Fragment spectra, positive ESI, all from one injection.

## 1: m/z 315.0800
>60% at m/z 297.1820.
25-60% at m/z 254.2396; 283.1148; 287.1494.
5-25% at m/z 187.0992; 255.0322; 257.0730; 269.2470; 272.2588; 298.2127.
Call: Composition C10H16N2NaO8+; not identified further. Another ion of the same compound would help confirm this. Some main peaks are unassigned, so the spectrum may be mixed. RT 137 s.

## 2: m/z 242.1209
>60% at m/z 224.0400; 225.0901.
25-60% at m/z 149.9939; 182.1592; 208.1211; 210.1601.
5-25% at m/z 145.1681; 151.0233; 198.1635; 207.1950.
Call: Ion formula probably C12H20NO2S+. This scan alone may not settle the call. Some main peaks are unassigned, so the spectrum may be mixed. RT 138 s.

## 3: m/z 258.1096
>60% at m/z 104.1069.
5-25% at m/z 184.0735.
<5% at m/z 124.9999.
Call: Tentative formulas, best first: C8H21NO6P+ (score 0.68, explains 94%); C10H21KNO4+ (score 0.18, explains 94%). If C8H21NO6P+: main product ions: 184.0735 C5H15NO4P+, 104.1069 C5H14NO+. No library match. RT 140 s.

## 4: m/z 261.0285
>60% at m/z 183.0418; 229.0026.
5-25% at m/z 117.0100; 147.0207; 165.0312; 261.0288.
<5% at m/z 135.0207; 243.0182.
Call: Reads as metal adduct ion. (p = 0.72). RT 142 s.

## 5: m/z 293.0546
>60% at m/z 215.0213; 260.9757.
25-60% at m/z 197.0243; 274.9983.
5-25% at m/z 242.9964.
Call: Reads as inorganic or metal-containing ion. This scan alone may not settle the call. (p = 0.78). RT 148 s.

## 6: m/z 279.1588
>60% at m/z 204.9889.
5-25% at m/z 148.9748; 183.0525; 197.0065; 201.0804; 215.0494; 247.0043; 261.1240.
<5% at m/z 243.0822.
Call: Ion formula probably C16H23O4+. This scan alone may not settle the call. Some main peaks are unassigned, so the spectrum may be mixed. RT 152 s.

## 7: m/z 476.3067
>60% at m/z 133.0860 [C6H13O3+].
25-60% at m/z 177.1123 [C8H17O4+].
5-25% at m/z 459.2798 [C20H43O11+ (loss of NH3)].
<5% at m/z 128.9535; 131.0704; 221.1383.
Call: Likely decaethylene glycol, OCCOCCOCCOCCOCCOCCOCCOCCOCCOCCO (C20H42O11, [M+NH4]+). Likely class: Organooxygen compounds. (p = 0.86). RT 155 s.
Possible structures for C20H42O11 [M+NH4]+ (probability): 0.86 decaethylene glycol, OCCOCCOCCOCCOCCOCCOCCOCCOCCOCCO | 0.14 other

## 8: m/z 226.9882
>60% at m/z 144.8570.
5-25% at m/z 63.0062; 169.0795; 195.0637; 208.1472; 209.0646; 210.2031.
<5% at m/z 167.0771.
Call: Reads as inorganic or metal-containing ion. This scan alone may not settle the call. (p = 0.78). RT 164 s.

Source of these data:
Organism: Homo sapiens
Instrument: LTQ Velos ETD
Study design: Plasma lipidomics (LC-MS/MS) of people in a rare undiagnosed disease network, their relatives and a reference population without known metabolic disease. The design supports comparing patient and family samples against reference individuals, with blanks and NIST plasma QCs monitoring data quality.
Material: blood plasma
Clinical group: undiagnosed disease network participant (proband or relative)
Method: LC-MS/MS lipidomics positive mode
Study: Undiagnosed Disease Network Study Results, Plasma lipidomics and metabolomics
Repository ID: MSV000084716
